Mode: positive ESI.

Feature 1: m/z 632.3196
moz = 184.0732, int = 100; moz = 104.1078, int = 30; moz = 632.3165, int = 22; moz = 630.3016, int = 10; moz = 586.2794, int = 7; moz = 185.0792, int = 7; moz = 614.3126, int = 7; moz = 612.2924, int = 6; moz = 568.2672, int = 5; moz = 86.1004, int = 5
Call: Ion formula probably C30H51NO11P+. Estimated probability 0.73. Observed at 4.9 min.
Fragment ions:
m/z 104.1078 C5H14NO+
m/z 568.2672 C28H43NO9P+ loss of C2H8O2
m/z 586.2794 C28H45NO10P+ loss of C2H6O
m/z 614.3126 C30H49NO10P+ loss of H2O
m/z 632.3165 precursor

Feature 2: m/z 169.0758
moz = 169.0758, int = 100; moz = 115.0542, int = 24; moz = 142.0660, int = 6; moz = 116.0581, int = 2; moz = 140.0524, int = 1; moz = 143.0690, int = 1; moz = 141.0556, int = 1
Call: Tentatively Norharman, c1ccc2c(c1)[nH]c1cnccc12 (C11H8N2, [M+H]+). Likely class: Indoles and derivatives. Estimated probability 0.59. Observed at 3.0 min.
Fragment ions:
m/z 115.0542 C9H7+ loss of C2H2N2
m/z 142.0660 C10H8N+ loss of HCN
m/z 169.0758 precursor
Possible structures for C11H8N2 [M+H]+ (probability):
0.59 Norharman, c1ccc2c(c1)[nH]c1cnccc12
0.05 5-Carboline, c1ccc2c(c1)[nH]c1ccncc12
0.36 none of these

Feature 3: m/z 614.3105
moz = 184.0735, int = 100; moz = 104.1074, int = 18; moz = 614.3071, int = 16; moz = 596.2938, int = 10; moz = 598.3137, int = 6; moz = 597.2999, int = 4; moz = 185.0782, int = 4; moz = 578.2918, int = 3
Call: Ion formula probably C30H49NO10P+. Another ion of the same compound would help confirm this. Estimated probability 0.72. Observed at 4.9 min.
Fragment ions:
m/z 104.1074 C5H14NO+
m/z 614.3071 precursor

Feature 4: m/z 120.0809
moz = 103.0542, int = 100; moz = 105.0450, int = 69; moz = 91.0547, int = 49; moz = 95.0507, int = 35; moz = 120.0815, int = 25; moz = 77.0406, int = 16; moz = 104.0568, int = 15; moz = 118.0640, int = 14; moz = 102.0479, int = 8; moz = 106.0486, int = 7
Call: Ion formula C8H10N+; adduct and structure open. This scan alone may not settle the call. Observed at 0.5 min.

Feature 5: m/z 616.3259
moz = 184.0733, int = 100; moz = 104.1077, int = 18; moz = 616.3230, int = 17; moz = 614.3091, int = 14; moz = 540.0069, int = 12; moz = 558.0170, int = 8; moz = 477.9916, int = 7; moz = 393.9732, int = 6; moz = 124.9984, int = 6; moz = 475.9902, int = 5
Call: Likely formula C30H50NO10P ([M+H]+, ion C30H51NO10P+). Likely class: Glycerophospholipids. Estimated probability 0.76. Observed at 5.5 min.
Fragment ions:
m/z 104.1077 C5H14NO+
m/z 616.3230 precursor

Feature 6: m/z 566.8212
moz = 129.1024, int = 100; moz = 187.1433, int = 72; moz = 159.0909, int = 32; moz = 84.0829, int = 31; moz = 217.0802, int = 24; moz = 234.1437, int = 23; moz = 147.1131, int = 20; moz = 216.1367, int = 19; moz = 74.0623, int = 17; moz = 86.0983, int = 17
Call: Fragments with one fitting formula: 147.1131 C6H15N2O2+. No confident formula. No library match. Observed at 4.4 min.

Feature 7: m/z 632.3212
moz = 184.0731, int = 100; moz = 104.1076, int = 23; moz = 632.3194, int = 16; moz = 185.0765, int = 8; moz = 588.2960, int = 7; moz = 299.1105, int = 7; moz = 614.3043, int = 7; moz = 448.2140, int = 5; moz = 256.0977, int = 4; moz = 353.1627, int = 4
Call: Ion formula probably C30H51NO11P+. Estimated probability 0.73. Observed at 5.0 min.
Fragment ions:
m/z 104.1076 C5H14NO+
m/z 256.0977 C15H14NO3+
m/z 588.2960 C28H47NO10P+ loss of C2H4O
m/z 632.3194 precursor

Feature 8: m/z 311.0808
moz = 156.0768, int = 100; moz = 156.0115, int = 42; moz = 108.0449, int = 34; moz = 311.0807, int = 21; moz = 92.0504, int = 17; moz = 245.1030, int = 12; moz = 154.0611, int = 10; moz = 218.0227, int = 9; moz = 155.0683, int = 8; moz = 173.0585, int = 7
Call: Likely Sulfadimethoxine, COc1cc(NS(=O)(=O)c2ccc(N)cc2)nc(OC)n1 (C12H14N4O4S, [M+H]+). Estimated probability 0.79. Observed at 4.4 min.
Fragment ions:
m/z 92.0504 C6H6N+
m/z 108.0449 C6H6NO+
m/z 154.0611 C6H8N3O2+
m/z 156.0115 C6H6NO2S+
m/z 156.0768 C6H10N3O2+
m/z 218.0227 C6H8N3O4S+ loss of C6H7N
m/z 245.1030 C12H13N4O2+ loss of H2O2S
m/z 311.0807 precursor
Possible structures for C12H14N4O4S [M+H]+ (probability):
0.79 Sulfadimethoxine, COc1cc(NS(=O)(=O)c2ccc(N)cc2)nc(OC)n1
0.09 sulphamoprine, COc1cc(OC)nc(NS(=O)(=O)c2ccc(N)cc2)n1
0.05 Sulfadoxine, COc1ncnc(NS(=O)(=O)c2ccc(N)cc2)c1OC
0.07 none of these

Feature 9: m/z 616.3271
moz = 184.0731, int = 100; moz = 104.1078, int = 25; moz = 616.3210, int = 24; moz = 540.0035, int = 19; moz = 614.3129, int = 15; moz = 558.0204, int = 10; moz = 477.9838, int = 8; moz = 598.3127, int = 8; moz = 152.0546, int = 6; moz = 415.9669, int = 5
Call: Likely formula C30H50NO10P ([M+H]+, ion C30H51NO10P+). Likely class: Glycerophospholipids. Estimated probability 0.75. Observed at 5.4 min.
Fragment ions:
m/z 104.1078 C5H14NO+
m/z 598.3127 C30H49NO9P+ loss of H2O
m/z 616.3210 precursor

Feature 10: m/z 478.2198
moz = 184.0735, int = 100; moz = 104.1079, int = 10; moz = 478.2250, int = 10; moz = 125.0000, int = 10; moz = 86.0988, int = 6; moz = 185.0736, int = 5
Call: Fragments with one fitting formula: 104.1079 C5H14NO+. Ranked ion formulas (unconfirmed): C21H37NO9P+ (89% of fragment height). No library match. Observed at 3.6 min.

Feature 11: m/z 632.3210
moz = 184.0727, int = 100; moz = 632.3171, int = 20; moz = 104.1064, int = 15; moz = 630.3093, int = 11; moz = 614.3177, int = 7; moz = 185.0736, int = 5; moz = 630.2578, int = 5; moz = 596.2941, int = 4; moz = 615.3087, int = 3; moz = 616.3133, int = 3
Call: Ion formula probably C30H51NO11P+. Estimated probability 0.73. Observed at 4.7 min.
Fragment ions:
m/z 104.1064 C5H14NO+
m/z 632.3171 precursor

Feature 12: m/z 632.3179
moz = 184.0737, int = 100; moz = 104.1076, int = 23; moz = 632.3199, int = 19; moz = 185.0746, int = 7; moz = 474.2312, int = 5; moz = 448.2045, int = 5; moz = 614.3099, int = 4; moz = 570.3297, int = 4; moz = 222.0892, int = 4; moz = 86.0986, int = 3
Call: Ion formula probably C30H51NO11P+. Estimated probability 0.73. Observed at 5.4 min.
Fragment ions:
m/z 104.1076 C5H14NO+
m/z 614.3099 C30H49NO10P+ loss of H2O
m/z 632.3199 precursor

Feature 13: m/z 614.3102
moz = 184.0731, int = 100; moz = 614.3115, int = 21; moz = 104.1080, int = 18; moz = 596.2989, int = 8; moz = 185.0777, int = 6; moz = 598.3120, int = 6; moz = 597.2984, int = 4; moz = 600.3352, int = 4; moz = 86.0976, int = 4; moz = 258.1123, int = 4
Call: Ion formula probably C30H49NO10P+. Another ion of the same compound would help confirm this. Estimated probability 0.70. Observed at 4.9 min.
Fragment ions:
m/z 104.1080 C5H14NO+
m/z 596.2989 C30H47NO9P+ loss of H2O
m/z 614.3115 precursor

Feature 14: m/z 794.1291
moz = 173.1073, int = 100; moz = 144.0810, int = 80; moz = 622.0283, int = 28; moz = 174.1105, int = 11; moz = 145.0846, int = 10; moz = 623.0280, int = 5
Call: Fragments with one fitting formula: 173.1073 C11H13N2+, 144.0810 C10H10N+. No confident formula. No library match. Observed at 2.3 min.

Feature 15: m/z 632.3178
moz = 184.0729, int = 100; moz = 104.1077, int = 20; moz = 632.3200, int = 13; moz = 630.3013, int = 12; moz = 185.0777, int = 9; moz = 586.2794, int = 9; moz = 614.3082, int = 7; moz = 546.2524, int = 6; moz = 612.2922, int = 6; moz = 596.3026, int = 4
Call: Ion formula probably C30H51NO11P+. Estimated probability 0.73. Observed at 4.8 min.
Fragment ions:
m/z 104.1077 C5H14NO+
m/z 586.2794 C28H45NO10P+ loss of C2H6O
m/z 614.3082 C30H49NO10P+ loss of H2O
m/z 632.3200 precursor

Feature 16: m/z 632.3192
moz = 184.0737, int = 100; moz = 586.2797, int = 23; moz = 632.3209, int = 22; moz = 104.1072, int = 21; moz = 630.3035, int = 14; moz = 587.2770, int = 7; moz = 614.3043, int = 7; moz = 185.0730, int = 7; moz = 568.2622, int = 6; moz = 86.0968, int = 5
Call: Ion formula probably C30H51NO11P+. Estimated probability 0.73. Observed at 4.7 min.
Fragment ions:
m/z 86.0968 C5H12N+
m/z 104.1072 C5H14NO+
m/z 586.2797 C28H45NO10P+ loss of C2H6O
m/z 632.3209 precursor

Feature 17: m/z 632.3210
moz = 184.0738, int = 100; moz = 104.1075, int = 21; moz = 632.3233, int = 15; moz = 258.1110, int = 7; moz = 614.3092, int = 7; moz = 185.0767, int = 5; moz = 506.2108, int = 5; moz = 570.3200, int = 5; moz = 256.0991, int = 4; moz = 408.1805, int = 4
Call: Ion formula probably C30H51NO11P+. Estimated probability 0.73. Observed at 5.4 min.
Fragment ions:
m/z 104.1075 C5H14NO+
m/z 258.1110 C8H21NO6P+
m/z 408.1805 C17H31NO8P+
m/z 570.3200 C29H49NO8P+ loss of CH2O3
m/z 614.3092 C30H49NO10P+ loss of H2O
m/z 632.3233 precursor

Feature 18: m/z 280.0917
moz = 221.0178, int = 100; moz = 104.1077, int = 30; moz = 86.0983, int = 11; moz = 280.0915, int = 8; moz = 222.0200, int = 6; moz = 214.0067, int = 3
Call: Ion formula C8H20NNaO6P+; adduct and structure open. This scan alone may not settle the call. Observed at 0.2 min.

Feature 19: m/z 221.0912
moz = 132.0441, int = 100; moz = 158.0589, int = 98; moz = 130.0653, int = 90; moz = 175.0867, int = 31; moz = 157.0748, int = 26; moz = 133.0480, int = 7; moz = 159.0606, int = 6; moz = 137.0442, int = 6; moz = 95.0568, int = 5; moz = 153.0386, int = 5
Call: Losses from the precursor: CH2O2 to 175.0867, CH2O2 + H2O to 157.0748. Fragments with one fitting formula: 130.0653 C9H8N+. Possible markers: 130.0653 (indole methylene). No confident formula. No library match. Observed at 0.6 min.

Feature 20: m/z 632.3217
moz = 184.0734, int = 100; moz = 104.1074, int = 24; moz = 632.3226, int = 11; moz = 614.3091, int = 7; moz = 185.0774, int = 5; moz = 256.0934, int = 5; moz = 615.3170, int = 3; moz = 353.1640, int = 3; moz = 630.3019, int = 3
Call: Ion formula probably C30H51NO11P+. Estimated probability 0.73. Observed at 5.0 min.
Fragment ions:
m/z 104.1074 C5H14NO+
m/z 614.3091 C30H49NO10P+ loss of H2O
m/z 632.3226 precursor

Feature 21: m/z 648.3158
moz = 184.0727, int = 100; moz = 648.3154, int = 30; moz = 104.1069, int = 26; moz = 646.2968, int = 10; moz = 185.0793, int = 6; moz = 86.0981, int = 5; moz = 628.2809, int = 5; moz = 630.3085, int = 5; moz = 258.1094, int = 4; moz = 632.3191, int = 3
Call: Ranked ion formulas (unconfirmed): C35H47NNaO9+ (77% of fragment height). Top candidate: [M+Na]+ of C35H47NO9. If C35H47NNaO9+: fragments: 630.3085 C35H45NNaO8+, 185.0793 C7H14NaO4+, 104.1069 C5H14NO+. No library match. Observed at 4.3 min.

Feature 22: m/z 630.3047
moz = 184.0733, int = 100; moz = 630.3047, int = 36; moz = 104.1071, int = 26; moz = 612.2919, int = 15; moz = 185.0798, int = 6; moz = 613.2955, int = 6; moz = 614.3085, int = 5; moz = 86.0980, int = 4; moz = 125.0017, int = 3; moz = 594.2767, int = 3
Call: Losses from the precursor: H2O to 612.2919. Fragments with one fitting formula: 104.1071 C5H14NO+. Possible markers: 104.1071 (choline). No confident formula. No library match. Observed at 4.6 min.

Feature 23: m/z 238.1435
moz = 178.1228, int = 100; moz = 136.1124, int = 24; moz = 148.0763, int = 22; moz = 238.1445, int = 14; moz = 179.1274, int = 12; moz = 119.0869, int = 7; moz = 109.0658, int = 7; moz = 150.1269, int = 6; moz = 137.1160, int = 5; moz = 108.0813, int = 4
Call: Likely formula C13H19NO3 ([M+H]+, ion C13H20NO3+). Estimated probability 0.85. Observed at 5.4 min.
Fragment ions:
m/z 108.0813 C7H10N+
m/z 109.0658 C7H9O+
m/z 136.1124 C9H14N+
m/z 148.0763 C9H10NO+ loss of C4H10O2
m/z 178.1228 C11H16NO+ loss of C2H4O2
m/z 238.1445 precursor

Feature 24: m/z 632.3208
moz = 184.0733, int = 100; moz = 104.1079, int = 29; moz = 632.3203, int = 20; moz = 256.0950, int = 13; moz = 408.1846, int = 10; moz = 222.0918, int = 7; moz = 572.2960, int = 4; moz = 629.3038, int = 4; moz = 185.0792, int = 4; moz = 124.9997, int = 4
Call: Ion formula probably C30H51NO11P+. Estimated probability 0.73. Observed at 5.5 min.
Fragment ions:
m/z 104.1079 C5H14NO+
m/z 124.9997 C2H6O4P+
m/z 222.0918 C15H12NO+
m/z 256.0950 C8H19NO6P+
m/z 632.3203 precursor

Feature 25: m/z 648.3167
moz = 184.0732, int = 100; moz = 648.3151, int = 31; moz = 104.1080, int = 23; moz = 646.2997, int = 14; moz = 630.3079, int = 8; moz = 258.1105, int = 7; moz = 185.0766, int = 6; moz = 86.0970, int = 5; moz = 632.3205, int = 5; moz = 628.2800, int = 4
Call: Fragments with one fitting formula: 104.1080 C5H14NO+, 86.0970 C5H12N+. Possible markers: 104.1080 (choline). No confident formula. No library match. Observed at 4.2 min.

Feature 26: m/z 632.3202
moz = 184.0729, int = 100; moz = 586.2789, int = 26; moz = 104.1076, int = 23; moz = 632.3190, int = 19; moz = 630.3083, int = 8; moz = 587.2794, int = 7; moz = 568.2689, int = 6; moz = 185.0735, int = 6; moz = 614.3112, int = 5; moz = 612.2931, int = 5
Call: Ion formula probably C30H51NO11P+. Estimated probability 0.73. Observed at 4.9 min.
Fragment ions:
m/z 104.1076 C5H14NO+
m/z 568.2689 C28H43NO9P+ loss of C2H8O2
m/z 586.2789 C28H45NO10P+ loss of C2H6O
m/z 614.3112 C30H49NO10P+ loss of H2O
m/z 632.3190 precursor

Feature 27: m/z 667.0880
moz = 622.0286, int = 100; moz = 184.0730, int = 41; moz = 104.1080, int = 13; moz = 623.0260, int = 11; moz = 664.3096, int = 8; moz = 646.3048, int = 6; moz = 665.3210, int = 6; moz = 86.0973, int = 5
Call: Losses from the precursor: C2H7N to 622.0286. Fragments with one fitting formula: 104.1080 C5H14NO+. No confident formula. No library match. Observed at 4.0 min.

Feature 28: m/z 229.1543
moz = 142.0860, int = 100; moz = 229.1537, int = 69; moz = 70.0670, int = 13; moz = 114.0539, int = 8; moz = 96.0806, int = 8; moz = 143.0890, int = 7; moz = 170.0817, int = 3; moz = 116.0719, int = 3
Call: Ion formula C11H21N2O3+; adduct and structure open. This scan alone may not settle the call. Estimated probability 0.96. Observed at 0.4 min.
Fragment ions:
m/z 96.0806 C6H10N+
m/z 142.0860 C7H12NO2+ loss of C4H9NO
m/z 229.1537 precursor
Possible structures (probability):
0.30 Tmap, CC(C(=O)N1CCCC1C(=O)[O-])[N+](C)(C)C as [M]+
0.03 C[N+](C)(C)CCC(=O)N1CCCC1C(=O)O as [M]+ (in silico)
0.67 none of these

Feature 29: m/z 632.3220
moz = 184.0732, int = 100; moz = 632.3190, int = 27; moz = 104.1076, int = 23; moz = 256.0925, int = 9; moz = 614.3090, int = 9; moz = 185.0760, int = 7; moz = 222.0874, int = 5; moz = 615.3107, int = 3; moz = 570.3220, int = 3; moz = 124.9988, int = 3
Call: Ion formula probably C30H51NO11P+. Estimated probability 0.73. Observed at 5.2 min.
Fragment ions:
m/z 104.1076 C5H14NO+
m/z 614.3090 C30H49NO10P+ loss of H2O
m/z 632.3190 precursor

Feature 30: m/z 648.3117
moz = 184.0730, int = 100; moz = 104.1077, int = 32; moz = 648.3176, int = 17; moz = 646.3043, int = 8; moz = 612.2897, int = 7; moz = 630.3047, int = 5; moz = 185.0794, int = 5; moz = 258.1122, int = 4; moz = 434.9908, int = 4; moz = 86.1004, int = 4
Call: Fragments with one fitting formula: 104.1077 C5H14NO+. Possible markers: 104.1077 (choline). No confident formula. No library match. Observed at 4.5 min.

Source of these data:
Source given for the study: food metagenome
Instrument: maXis
Preparation in this study: Ethanol extraction of food and beverage samples; C18 reversed-phase UHPLC; Bruker maXis Impact Q-TOF; positive polarity LC-MS/MS with ramped collision energies.
Extract: ethanol
Method: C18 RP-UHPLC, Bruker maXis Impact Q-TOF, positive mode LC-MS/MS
Material: food and beverage
Data set: Global Foodomics dataset 3500
Accession: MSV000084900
